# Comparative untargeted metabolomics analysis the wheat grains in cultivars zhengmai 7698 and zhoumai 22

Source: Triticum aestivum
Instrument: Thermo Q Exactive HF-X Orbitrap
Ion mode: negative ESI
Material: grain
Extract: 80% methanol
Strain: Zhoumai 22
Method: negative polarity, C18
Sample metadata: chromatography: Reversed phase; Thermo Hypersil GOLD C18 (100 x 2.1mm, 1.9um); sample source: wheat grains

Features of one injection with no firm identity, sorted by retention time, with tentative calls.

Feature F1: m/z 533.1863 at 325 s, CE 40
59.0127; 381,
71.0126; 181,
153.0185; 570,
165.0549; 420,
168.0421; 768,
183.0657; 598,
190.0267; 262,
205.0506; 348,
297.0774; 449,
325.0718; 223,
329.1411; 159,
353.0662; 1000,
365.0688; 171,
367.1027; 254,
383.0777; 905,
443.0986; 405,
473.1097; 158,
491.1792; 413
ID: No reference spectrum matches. No confident formula. The spectrum may be mixed.

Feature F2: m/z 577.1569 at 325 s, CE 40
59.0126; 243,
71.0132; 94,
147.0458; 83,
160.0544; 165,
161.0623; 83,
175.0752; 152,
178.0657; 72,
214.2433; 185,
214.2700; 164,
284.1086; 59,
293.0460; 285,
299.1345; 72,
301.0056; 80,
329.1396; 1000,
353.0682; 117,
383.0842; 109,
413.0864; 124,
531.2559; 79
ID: Composition C27H29O14-; not identified further. The spectrum may be mixed.

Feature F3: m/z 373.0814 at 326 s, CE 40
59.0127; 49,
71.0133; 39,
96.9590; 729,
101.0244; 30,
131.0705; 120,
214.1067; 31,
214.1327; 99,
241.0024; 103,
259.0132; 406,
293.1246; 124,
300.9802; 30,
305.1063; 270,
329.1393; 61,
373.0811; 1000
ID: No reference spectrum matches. No confident formula.

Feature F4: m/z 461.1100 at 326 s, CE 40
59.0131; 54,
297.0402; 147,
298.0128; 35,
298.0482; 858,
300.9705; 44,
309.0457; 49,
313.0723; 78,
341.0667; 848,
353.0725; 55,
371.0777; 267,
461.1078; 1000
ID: Tentative composition C22H21O11-. This scan alone may not settle the call.

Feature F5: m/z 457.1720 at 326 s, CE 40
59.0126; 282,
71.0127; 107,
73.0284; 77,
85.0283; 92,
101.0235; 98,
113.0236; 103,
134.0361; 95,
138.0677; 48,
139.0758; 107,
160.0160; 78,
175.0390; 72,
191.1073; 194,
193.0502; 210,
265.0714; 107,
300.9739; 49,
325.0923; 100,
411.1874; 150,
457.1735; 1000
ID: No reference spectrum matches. No confident formula. The spectrum may be mixed.

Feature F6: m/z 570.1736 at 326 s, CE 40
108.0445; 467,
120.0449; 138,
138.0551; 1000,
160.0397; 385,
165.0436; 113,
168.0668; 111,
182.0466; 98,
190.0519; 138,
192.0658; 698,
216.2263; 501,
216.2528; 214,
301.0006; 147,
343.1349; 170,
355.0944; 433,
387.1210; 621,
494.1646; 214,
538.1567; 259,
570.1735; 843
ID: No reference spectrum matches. Candidate ion formulas, none certain: C27H28N3O11- (79% of fragment height).

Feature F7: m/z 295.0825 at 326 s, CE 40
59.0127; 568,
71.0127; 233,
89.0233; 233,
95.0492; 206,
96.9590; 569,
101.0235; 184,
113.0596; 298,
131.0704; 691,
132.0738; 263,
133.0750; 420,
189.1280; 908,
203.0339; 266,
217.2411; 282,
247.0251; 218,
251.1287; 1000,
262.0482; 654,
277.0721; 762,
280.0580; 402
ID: Tentative composition C14H15O7-. This scan alone may not settle the call. The spectrum may be mixed.

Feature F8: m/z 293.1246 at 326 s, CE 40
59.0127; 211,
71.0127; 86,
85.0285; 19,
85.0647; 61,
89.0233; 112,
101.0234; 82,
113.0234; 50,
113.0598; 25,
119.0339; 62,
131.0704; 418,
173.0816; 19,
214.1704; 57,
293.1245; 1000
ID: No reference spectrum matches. Candidate ion formulas, none certain: C13H17N4O4- (89% of fragment height). Mass differences fit C6H10O5 to 131.0704.

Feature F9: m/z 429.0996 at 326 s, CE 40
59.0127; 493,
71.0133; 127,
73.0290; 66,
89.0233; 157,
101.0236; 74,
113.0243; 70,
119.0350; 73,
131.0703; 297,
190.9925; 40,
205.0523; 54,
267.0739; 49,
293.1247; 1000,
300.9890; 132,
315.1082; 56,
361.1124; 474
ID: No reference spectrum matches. No confident formula. The spectrum may be mixed.

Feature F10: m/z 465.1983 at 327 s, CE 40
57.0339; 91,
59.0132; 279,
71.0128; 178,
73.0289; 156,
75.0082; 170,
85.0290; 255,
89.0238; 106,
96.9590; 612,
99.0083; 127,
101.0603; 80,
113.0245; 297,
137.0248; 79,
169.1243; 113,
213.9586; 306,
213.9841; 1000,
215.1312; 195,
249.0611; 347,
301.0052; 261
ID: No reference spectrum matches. No confident formula.

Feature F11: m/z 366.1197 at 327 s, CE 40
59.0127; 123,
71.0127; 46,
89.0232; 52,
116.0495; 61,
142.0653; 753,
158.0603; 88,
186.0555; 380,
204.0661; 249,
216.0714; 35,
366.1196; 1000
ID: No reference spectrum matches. No confident formula. Mass differences fit C6H10O5 to 204.0661, C6H12O6 to 186.0555.

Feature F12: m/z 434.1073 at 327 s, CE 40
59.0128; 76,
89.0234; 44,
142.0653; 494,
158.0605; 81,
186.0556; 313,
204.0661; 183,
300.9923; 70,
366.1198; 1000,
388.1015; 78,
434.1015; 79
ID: Tentative composition C18H21NNaO10-. This ion alone may not settle the call.

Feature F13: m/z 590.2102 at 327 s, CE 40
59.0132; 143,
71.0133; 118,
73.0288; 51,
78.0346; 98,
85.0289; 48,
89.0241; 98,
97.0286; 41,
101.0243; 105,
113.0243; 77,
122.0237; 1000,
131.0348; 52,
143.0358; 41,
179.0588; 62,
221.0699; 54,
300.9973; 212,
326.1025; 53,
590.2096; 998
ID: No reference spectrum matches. No confident formula.

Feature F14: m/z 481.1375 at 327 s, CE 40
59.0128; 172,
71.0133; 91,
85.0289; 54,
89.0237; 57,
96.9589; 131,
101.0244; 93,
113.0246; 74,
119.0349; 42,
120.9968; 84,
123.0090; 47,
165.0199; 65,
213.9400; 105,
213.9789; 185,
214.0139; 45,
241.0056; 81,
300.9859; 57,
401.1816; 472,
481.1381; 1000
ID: Tentative composition C19H29O12S-.

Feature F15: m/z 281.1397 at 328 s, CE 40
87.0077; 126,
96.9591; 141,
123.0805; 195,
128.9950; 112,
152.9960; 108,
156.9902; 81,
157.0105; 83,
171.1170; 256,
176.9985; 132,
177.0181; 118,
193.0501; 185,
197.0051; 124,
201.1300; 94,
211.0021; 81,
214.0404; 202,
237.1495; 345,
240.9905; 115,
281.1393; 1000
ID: Ion C15H21O5-, likely [M-H]- of C15H22O5; structure open. The spectrum may be mixed.
